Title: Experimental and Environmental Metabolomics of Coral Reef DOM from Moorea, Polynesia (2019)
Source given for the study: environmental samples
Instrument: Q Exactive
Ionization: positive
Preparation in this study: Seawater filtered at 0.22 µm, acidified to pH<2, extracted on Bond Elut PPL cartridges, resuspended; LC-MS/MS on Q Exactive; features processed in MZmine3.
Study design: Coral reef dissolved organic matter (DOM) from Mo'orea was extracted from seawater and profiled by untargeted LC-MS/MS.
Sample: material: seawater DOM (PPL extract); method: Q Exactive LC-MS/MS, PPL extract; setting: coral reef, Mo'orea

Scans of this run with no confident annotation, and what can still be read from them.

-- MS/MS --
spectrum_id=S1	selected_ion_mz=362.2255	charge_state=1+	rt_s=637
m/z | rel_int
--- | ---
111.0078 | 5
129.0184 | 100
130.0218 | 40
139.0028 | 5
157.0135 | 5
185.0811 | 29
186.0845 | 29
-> [M+H]+ of C18H32O7; probably Tributyl citrate, CCCCOC(=O)CC(O)(CC(=O)OCCCC)C(=O)OCCCC or a near isomer. The selected precursor is its M+1 isotope peak. Confidence 0.87.

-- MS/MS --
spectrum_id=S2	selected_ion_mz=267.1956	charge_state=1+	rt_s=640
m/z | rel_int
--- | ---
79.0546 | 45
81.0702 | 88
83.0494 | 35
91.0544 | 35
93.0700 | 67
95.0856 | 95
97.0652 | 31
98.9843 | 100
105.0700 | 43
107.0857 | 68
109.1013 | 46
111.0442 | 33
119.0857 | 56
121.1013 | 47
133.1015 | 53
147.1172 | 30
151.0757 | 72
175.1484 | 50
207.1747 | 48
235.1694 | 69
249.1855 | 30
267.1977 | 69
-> Neutral losses: H2O to 249.1855, CH4O to 235.1694, C2H4O2 to 207.1747. Small ions: 151.0757 C9H11O2+, 147.1172 C11H15+, 119.0857 C9H11+, 111.0442 C6H7O2+, 109.1013 C8H13+, 107.0857 C8H11+, 105.0700 C8H9+, 97.0652 C6H9O+, 95.0856 C7H11+, 93.0700 C7H9+, 91.0544 C7H7+, 83.0494 C5H7O+, 81.0702 C6H9+, 79.0546 C6H7+. No confident formula. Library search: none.

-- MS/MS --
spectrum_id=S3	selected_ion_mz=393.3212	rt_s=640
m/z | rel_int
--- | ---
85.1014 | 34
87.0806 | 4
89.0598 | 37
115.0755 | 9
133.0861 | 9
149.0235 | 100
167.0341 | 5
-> C21H45O6+; most likely C21H44O6 as [M+H]+. No structure assigned.

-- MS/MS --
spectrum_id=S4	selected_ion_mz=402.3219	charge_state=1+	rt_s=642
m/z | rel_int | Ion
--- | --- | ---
81.0701 | 11 | C6H9+
85.0286 | 100 | C4H5O2+
85.0652 | 6 | C5H9O+
86.0320 | 20 | 
93.0700 | 7 | C7H9+
95.0857 | 14 | C7H11+
105.0702 | 7 | C8H9+
107.0857 | 9 | C8H11+
109.1013 | 9 | C8H13+
119.0860 | 7 | C9H11+
121.1013 | 8 | 
123.1168 | 6 | C9H15+
133.1014 | 8 | 
135.1171 | 10 | C10H15+
159.1162 | 6 | C12H15+
161.1328 | 21 | C12H17+
227.1281 | 17 | 
253.1957 | 7 | 
271.2061 | 7 | C19H27O+
289.2183 | 5 | 
339.2280 | 6 | 
343.2757 | 8 | 
-> Best ion formula, uncertain: C22H44NO5+. A better scan would help confirm this. Confidence 0.78.

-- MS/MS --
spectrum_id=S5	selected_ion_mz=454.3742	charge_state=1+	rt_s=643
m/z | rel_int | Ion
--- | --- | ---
85.1014 | 67 | C6H13+
87.0442 | 5 | C4H7O2+
89.0598 | 100 | C4H9O2+
99.1169 | 5 | C7H15+
103.0754 | 5 | C5H11O2+
133.0860 | 79 | 
141.1639 | 4 | C10H21+
177.1123 | 14 | C8H17O4+
221.1385 | 6 | C10H21O5+
239.1490 | 23 | C10H23O6+
243.2321 | 9 | C15H31O2+
253.1956 | 5 | 
281.1903 | 7 | 
283.1756 | 5 | C12H27O7+
373.2372 | 5 | 
437.3477 | 17 | C23H49O7+ loss of NH3
-> C23H52NO7+; most likely C23H48O7 as [M+NH4]+. No structure assigned. Likely class: Organooxygen compounds. Confidence 0.97.
Possible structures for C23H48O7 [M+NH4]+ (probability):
  CCCCCCCCCCCOCCOCCOCCOCCOCCOCCO 10%
  CCCCCCCCCCOCC(C)OCCOCCOCCOCCOCCO (in silico) 10%
  other 80%

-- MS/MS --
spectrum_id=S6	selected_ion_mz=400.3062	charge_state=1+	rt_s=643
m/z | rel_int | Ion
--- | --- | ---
81.0701 | 20 | C6H9+
89.0598 | 42 | 
93.0700 | 19 | C7H9+
95.0857 | 20 | C7H11+
107.0856 | 12 | C8H11+
109.1013 | 17 | C8H13+
119.0861 | 11 | C9H11+
121.0649 | 60 | C8H9O+
121.1011 | 12 | 
123.1168 | 12 | C9H15+
133.0862 | 19 | 
133.1013 | 14 | 
135.1168 | 10 | C10H15+
159.1174 | 10 | C12H15+
161.0959 | 11 | C11H13O+
165.0913 | 39 | C10H13O2+
189.0911 | 18 | C12H13O2+
209.1173 | 11 | C12H17O3+
225.1124 | 75 | 
271.1544 | 100 | C14H23O5+
365.2521 | 12 | 
383.2755 | 14 | 
-> C22H42NO5+; most likely C22H38O5 as [M+NH4]+. No structure assigned. Confidence 0.85.
Possible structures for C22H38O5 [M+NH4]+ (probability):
  misoprostol, CCCCC(C)(O)CC=CC1C(O)CC(=O)C1CCCCCCC(=O)OC 16%
  16,16-dimethyl Prostaglandin E1, CCCCC(C)(C)C(O)C=CC1C(O)CC(=O)C1CCCCCCC(=O)O 10%
  20-ethyl Prostaglandin F2-alpha, CCCCCCCC(O)C=CC1C(O)CC(O)C1CC=CCCCC(=O)O 3%
  other 71%

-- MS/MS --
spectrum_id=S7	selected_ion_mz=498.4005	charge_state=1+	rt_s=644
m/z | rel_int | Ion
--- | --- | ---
83.0859 | 5 | C6H11+
85.1014 | 47 | C6H13+
87.0442 | 8 | C4H7O2+
89.0599 | 100 | C4H9O2+
95.0856 | 5 | C7H11+
117.0910 | 7 | C6H13O2+
131.1069 | 6 | C7H15O2+
133.0861 | 42 | 
177.1124 | 15 | C8H17O4+
229.2168 | 11 | C14H29O2+
243.2318 | 5 | C15H31O2+
273.2429 | 6 | C16H33O3+
481.3737 | 9 | C25H53O8+ loss of NH3
-> [M+NH4]+ of C25H52O8; a weak lead is CCCCCCCCCCCOCCOCCOCCOCCOCCOCCOCCO or something close to it. Confidence 0.50.

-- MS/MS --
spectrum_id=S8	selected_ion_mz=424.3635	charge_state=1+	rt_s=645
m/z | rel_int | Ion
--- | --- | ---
81.0702 | 15 | C6H9+
83.0858 | 9 | C6H11+
85.1014 | 40 | C6H13+
89.0599 | 100 | 
95.0858 | 9 | C7H11+
97.1013 | 7 | C7H13+
107.0857 | 6 | C8H11+
109.1013 | 9 | C8H13+
121.1012 | 5 | 
123.1169 | 19 | C9H15+
129.0913 | 6 | C7H13O2+
133.0861 | 76 | 
140.1437 | 7 | 
149.0236 | 47 | 
151.0970 | 6 | C6H15O4+
167.0344 | 6 | 
177.1126 | 13 | 
195.1230 | 6 | C8H19O5+
239.1493 | 66 | C10H23O6+
379.2668 | 8 | 
383.2047 | 19 | 
407.3376 | 33 | C22H47O6+ loss of NH3
-> [M+NH4]+ of C22H46O6; probably Laureth-5, CCCCCCCCCCCCOCCOCCOCCOCCOCCO or a near isomer. Confidence 0.77.
Possible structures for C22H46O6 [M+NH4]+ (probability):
  Laureth-5, CCCCCCCCCCCCOCCOCCOCCOCCOCCO 77%
  other 23%

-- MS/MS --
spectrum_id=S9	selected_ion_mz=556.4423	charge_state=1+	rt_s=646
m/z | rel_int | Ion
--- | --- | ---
83.0857 | 8 | C6H11+
85.1014 | 69 | C6H13+
87.0442 | 9 | C4H7O2+
89.0598 | 100 | C4H9O2+
99.1169 | 8 | C7H15+
117.0911 | 16 | C6H13O2+
131.1068 | 8 | C7H15O2+
133.0860 | 18 | 
141.1638 | 10 | C10H21+
175.1330 | 5 | C9H19O3+
177.1123 | 8 | C8H17O4+
185.1901 | 9 | C12H25O+
229.2165 | 22 | C14H29O2+
273.2427 | 20 | C16H33O3+
299.0621 | 4 | 
355.0702 | 9 | 
-> [M+NH4]+ of C28H58O9; a weak lead is Octaethylene glycol monododecyl ether, CCCCCCCCCCCCOCCOCCOCCOCCOCCOCCOCCOCCO or something close to it. Likely class: Organooxygen compounds. Confidence 0.51.

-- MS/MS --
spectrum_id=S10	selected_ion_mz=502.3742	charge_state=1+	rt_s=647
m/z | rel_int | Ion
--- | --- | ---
85.1014 | 21 | C6H13+
87.0442 | 8 | C4H7O2+
89.0598 | 100 | 
93.0700 | 7 | C7H9+
121.0649 | 59 | C8H9O+
133.0860 | 69 | 
147.0806 | 13 | C10H11O+
149.0963 | 5 | C10H13O+
165.0912 | 43 | C10H13O2+
177.1125 | 17 | 
209.1174 | 14 | C12H17O3+
247.2059 | 25 | C17H27O+
271.1542 | 6 | C14H23O5+
291.2322 | 36 | 
315.1807 | 4 | C16H27O6+
335.2582 | 5 | 
359.2068 | 47 | C18H31O7+
485.3478 | 26 | C27H49O7+ loss of NH3
-> [M+NH4]+ of C27H48O7; a weak lead is CCCCCCCCCc1ccc(OCCOCCOCCOCCOCCOCCO)cc1 or something close to it. Likely class: Benzene and substituted derivatives. Confidence 0.51.
Possible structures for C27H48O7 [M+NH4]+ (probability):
  CCCCCCC(C)(C)c1ccc(OCCOCCOCCOCCOCCOCCO)cc1 21%
  CCCCCCCCCc1ccc(OCCOCCOCCOCCOCCOCCO)cc1 14%
  other 65%

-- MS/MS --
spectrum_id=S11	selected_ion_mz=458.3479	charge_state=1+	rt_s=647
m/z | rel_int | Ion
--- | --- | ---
85.1013 | 25 | C6H13+
87.0442 | 5 | C4H7O2+
89.0598 | 92 | 
93.0699 | 10 | C7H9+
121.0649 | 93 | C8H9O+
133.0860 | 69 | 
147.0805 | 13 | C10H11O+
165.0912 | 57 | C10H13O2+
177.1124 | 10 | 
209.1174 | 24 | C12H17O3+
227.1280 | 6 | C12H19O4+
247.2059 | 22 | C17H27O+
271.1542 | 4 | C14H23O5+
291.2322 | 21 | 
315.1806 | 100 | C16H27O6+
441.3214 | 25 | C25H45O6+ loss of NH3
-> [M+NH4]+ of C25H44O6; a weak lead is CCCCCCCCCc1ccc(OCCOCCOCCOCCOCCO)cc1 or something close to it. Confidence 0.51.
Possible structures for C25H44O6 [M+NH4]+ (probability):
  CCCCCCC(C)(C)c1ccc(OCCOCCOCCOCCOCCO)cc1 28%
  CCCCCCCCCc1ccc(OCCOCCOCCOCCOCCO)cc1 14%
  other 58%

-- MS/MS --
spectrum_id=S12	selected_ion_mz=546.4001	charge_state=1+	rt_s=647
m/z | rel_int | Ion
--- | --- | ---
85.1014 | 19 | C6H13+
87.0442 | 11 | C4H7O2+
89.0599 | 100 | 
93.0701 | 5 | C7H9+
121.0649 | 38 | C8H9O+
133.0861 | 71 | 
135.0804 | 7 | C9H11O+
147.0806 | 13 | C10H11O+
149.0963 | 10 | C10H13O+
163.1120 | 7 | C11H15O+
165.0913 | 26 | C10H13O2+
177.1125 | 20 | 
209.1175 | 13 | C12H17O3+
247.2060 | 22 | C17H27O+
291.2321 | 35 | C19H31O2+
335.2590 | 7 | 
403.2333 | 19 | C20H35O8+
529.3739 | 20 | C29H53O8+ loss of NH3
-> [M+NH4]+ of C29H52O8; a weak lead is CCCCCCCCCc1ccc(OCCOCCOCCOCCOCCOCCOCCO)cc1 or something close to it. Likely class: Benzene and substituted derivatives. Confidence 0.52.
Possible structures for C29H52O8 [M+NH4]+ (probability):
  CCCCCCCCCc1ccc(OCCOCCOCCOCCOCCOCCOCCO)cc1 22%
  CCCCCCC(C)(C)c1ccc(OCCOCCOCCOCCOCCOCCOCCO)cc1 18%
  other 60%

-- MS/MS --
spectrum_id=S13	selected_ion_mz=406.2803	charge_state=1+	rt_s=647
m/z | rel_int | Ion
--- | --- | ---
81.0702 | 7 | C6H9+
93.0701 | 8 | C7H9+
95.0856 | 9 | C7H11+
105.0700 | 5 | C8H9+
109.1013 | 7 | C8H13+
119.0857 | 7 | C9H11+
121.1014 | 6 | 
129.0184 | 100 | C5H5O4+
133.1013 | 5 | 
143.0856 | 5 | C11H11+
145.1013 | 6 | 
157.0135 | 7 | C6H5O5+
157.1017 | 5 | C12H13+
159.1171 | 5 | C12H15+
185.0811 | 79 | C9H13O4+
195.1171 | 6 | C15H15+
197.1324 | 6 | C15H17+
209.1330 | 7 | C16H17+
227.1435 | 5 | 
259.1543 | 32 | C13H23O5+
265.1952 | 13 | 
283.2062 | 12 | 
-> [M+NH4]+ of C20H36O7; a weak lead is CCCCCCOC(=O)C(O)(CC(=O)OCCCC)CC(=O)OCCCC or something close to it. Confidence 0.51.
Possible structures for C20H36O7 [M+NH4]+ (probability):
  CCCCCCOC(=O)C(O)(CC(=O)OCCCC)CC(=O)OCCCC 8%
  CCCCCCOC(=O)CC(O)(CC(=O)OCCCC)C(=O)OCCCC (in silico) 4%
  other 88%

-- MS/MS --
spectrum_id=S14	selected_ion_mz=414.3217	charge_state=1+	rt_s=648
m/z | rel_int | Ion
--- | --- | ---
85.1014 | 19 | C6H13+
89.0598 | 47 | 
93.0700 | 9 | C7H9+
121.0649 | 69 | C8H9O+
133.0860 | 25 | 
147.0806 | 6 | C10H11O+
165.0912 | 45 | C10H13O2+
177.1125 | 6 | 
183.1018 | 4 | C10H15O3+
209.1174 | 12 | C12H17O3+
247.2060 | 6 | 
271.1544 | 100 | C14H23O5+
291.2323 | 6 | 
397.2956 | 8 | C23H41O5+ loss of NH3
-> C23H44NO5+; most likely C23H40O5 as [M+NH4]+. No structure assigned. Confidence 1.00.
Possible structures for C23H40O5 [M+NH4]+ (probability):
  CCCCCCC(C)(C)c1ccc(OCCOCCOCCOCCO)cc1 30%
  other 70%

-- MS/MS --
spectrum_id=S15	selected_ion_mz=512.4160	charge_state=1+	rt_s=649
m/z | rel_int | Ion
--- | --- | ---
83.0858 | 6 | C6H11+
85.1014 | 58 | C6H13+
87.0442 | 9 | C4H7O2+
89.0598 | 100 | C4H9O2+
99.1169 | 7 | C7H15+
117.0911 | 12 | C6H13O2+
131.1068 | 15 | C7H15O2+
133.0860 | 17 | 
141.1638 | 9 | C10H21+
175.1330 | 5 | C9H19O3+
177.1123 | 6 | C8H17O4+
185.1902 | 7 | C12H25O+
229.2165 | 25 | C14H29O2+
273.2427 | 17 | C16H33O3+
287.2585 | 6 | 
495.3900 | 5 | C26H55O8+ loss of NH3
-> [M+NH4]+ of C26H54O8; a weak lead is Dodecylheptaglycol, CCCCCCCCCCCCOCCOCCOCCOCCOCCOCCOCCO or something close to it. Likely class: Organooxygen compounds. Confidence 0.51.

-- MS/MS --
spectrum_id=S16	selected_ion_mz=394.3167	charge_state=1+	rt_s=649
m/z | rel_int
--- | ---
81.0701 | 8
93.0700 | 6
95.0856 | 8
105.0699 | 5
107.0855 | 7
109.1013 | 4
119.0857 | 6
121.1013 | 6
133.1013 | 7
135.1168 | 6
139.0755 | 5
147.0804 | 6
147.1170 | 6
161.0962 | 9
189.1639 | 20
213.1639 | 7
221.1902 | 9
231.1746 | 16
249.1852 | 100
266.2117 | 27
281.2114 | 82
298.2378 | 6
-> The ion is C20H44NO6+. A better scan would help confirm this. Some main peaks are unassigned, so the spectrum may be mixed.

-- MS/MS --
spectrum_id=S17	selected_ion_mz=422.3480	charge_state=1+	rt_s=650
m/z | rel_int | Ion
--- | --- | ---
81.0701 | 29 | C6H9+
87.0444 | 21 | C4H7O2+
93.0699 | 23 | C7H9+
95.0857 | 35 | C7H11+
107.0860 | 21 | C8H11+
109.1014 | 34 | C8H13+
121.1013 | 25 | 
123.1166 | 18 | C9H15+
133.1010 | 23 | 
135.1169 | 16 | C10H15+
147.1167 | 17 | C11H15+
149.0233 | 17 | 
149.1329 | 15 | C11H17+
159.1174 | 18 | C12H15+
189.1640 | 23 | C14H21+
231.1742 | 16 | C16H23O+
249.1853 | 100 | 
281.2119 | 90 | 
326.2694 | 38 | C19H36NO3+ loss of C3H12O3
359.2574 | 16 | 
369.2794 | 19 | 
387.2911 | 39 | 
-> Best ion formula, uncertain: C22H48NO6+. A better scan would help confirm this. Confidence 0.77.

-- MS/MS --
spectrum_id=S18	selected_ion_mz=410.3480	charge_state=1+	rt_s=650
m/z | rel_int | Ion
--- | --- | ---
83.0857 | 8 | C6H11+
85.1014 | 61 | C6H13+
87.0443 | 8 | C4H7O2+
87.0806 | 5 | C5H11O+
89.0599 | 100 | 
95.0856 | 4 | C7H11+
99.1170 | 6 | C7H15+
103.0755 | 6 | C5H11O2+
131.1068 | 8 | C7H15O2+
133.0861 | 21 | 
141.1639 | 7 | C10H21+
177.1124 | 8 | 
185.1899 | 5 | C12H25O+
195.1231 | 6 | C8H19O5+
229.2165 | 17 | 
243.2324 | 7 | 
273.2431 | 5 | 
393.3220 | 23 | C21H45O6+ loss of NH3
-> [M+NH4]+ of C21H44O6; a weak lead is 2-[2-[2-[2-(2-undecoxyethoxy)ethoxy]ethoxy]ethoxy]ethanol, CCCCCCCCCCCOCCOCCOCCOCCOCCO or something close to it. Likely class: Organooxygen compounds. Confidence 0.51.

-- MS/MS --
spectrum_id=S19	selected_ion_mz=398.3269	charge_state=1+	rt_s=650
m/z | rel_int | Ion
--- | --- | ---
81.0701 | 46 | C6H9+
89.0599 | 21 | 
93.0702 | 30 | C7H9+
95.0857 | 52 | C7H11+
107.0855 | 32 | C8H11+
109.1013 | 52 | C8H13+
119.0859 | 28 | C9H11+
121.0652 | 25 | C8H9O+
121.1012 | 28 | 
123.1172 | 32 | C9H15+
133.1015 | 28 | 
135.1167 | 33 | C10H15+
147.1168 | 20 | C11H15+
175.1480 | 33 | C13H19+
289.2160 | 20 | 
303.2339 | 22 | 
345.2784 | 29 | C23H37O2+ loss of 2 H2O + NH3
357.1479 | 26 | 
363.2900 | 39 | C23H39O3+ loss of H2O + NH3
366.2522 | 100 | 
380.3086 | 22 | 
381.2477 | 30 | 
-> C23H44NO4+; most likely C23H40O4 as [M+NH4]+. No structure assigned. Confidence 0.97.

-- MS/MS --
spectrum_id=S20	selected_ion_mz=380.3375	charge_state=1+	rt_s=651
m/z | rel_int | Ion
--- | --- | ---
83.0857 | 5 | C6H11+
85.1014 | 31 | C6H13+
87.0442 | 7 | C4H7O2+
89.0599 | 100 | 
107.0704 | 44 | C4H11O3+
117.0547 | 13 | C5H9O3+
117.0911 | 11 | C6H13O2+
131.1068 | 5 | C7H15O2+
133.0860 | 7 | 
147.1018 | 4 | C7H15O3+
195.1229 | 6 | C8H19O5+
223.1181 | 4 | 
229.2165 | 11 | 
247.2271 | 23 | C14H31O3+
287.2585 | 10 | C17H35O3+ loss of C3H11NO2
363.3110 | 32 | C20H43O5+ loss of NH3
-> [M+NH4]+ of C20H42O5; probably 3,6,9,12-Tetraoxatetracosan-1-ol, CCCCCCCCCCCCOCCOCCOCCOCCO or a near isomer. Likely class: Organooxygen compounds. Confidence 0.89.
Possible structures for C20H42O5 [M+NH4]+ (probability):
  3,6,9,12-Tetraoxatetracosan-1-ol, CCCCCCCCCCCCOCCOCCOCCOCCO 31%
  CCCCCCCCCCOCCOCCOCC(C)OCC(C)O (in silico) 7%
  other 62%

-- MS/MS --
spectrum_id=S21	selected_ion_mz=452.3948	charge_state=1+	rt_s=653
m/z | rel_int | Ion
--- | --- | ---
83.0858 | 10 | C6H11+
85.1014 | 81 | C6H13+
87.0443 | 10 | C4H7O2+
87.0807 | 11 | C5H11O+
89.0599 | 100 | 
97.1013 | 5 | C7H13+
99.1170 | 11 | C7H15+
103.0755 | 17 | C5H11O2+
117.0910 | 7 | C6H13O2+
131.1069 | 19 | C7H15O2+
133.0861 | 13 | 
141.1640 | 16 | C10H21+
147.1018 | 8 | C7H15O3+
175.1334 | 8 | C9H19O3+
185.1903 | 17 | C12H25O+
229.2167 | 28 | C14H29O2+
243.2323 | 24 | C15H31O2+
273.2431 | 33 | 
287.2584 | 15 | 
407.3379 | 46 | C22H47O6+ loss of C2H7N
420.3488 | 5 | 
452.3911 | 16 | C24H54NO6+ (precursor)
-> C24H54NO6+; most likely C24H50O6 as [M+NH4]+. No structure assigned. Confidence 0.76.

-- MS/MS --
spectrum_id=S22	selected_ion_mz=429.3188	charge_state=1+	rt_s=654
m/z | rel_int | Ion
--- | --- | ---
81.0702 | 9 | C6H9+
83.0858 | 1 | C6H11+
93.0699 | 2 | C7H9+
95.0857 | 3 | C7H11+
107.0857 | 2 | C8H11+
109.0650 | 3 | C7H9O+
109.1014 | 2 | C8H13+
111.1171 | 23 | C8H15+
119.0858 | 1 | C9H11+
121.0650 | 2 | C8H9O+
121.1014 | 2 | 
123.1170 | 1 | C9H15+
127.0757 | 6 | C7H11O2+
129.1276 | 13 | C8H17O+
133.1014 | 1 | 
135.1171 | 1 | C10H15+
155.0706 | 15 | C8H11O3+
173.0814 | 4 | C8H13O4+
272.1588 | 1 | 
283.1914 | 3 | 
411.2852 | 1 | 
429.3203 | 100 | C22H46NaO6+ (precursor)
-> C22H46NaO6+; most likely C22H46O6 as [M+Na]+. No structure assigned. Another ion of the same compound would help confirm this. Confidence 0.87.
